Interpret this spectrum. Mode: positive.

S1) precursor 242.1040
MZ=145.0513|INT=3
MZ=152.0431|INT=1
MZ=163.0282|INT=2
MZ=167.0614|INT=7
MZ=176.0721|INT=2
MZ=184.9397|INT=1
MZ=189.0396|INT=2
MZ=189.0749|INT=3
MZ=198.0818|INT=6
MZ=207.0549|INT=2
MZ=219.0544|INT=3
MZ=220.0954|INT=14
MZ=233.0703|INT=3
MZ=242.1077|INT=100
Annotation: Likely calcium adduct ion: CaC8H21NO3Na+. Estimated probability 0.52. Retention time: 150 s.

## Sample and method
Species: Homo sapiens
Acquired on: maXis
Study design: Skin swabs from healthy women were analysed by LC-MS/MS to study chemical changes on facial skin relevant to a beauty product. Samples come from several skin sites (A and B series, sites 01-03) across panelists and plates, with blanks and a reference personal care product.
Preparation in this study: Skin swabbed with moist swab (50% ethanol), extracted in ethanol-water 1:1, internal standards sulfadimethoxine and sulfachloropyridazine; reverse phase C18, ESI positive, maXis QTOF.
Extract: ethanol-water 1:1
Method: C18 reverse phase, ESI positive, maXis
Material: facial skin swab
Clinical group: healthy
Dataset: Shiseido skin samples
Tags: skin, beauty products
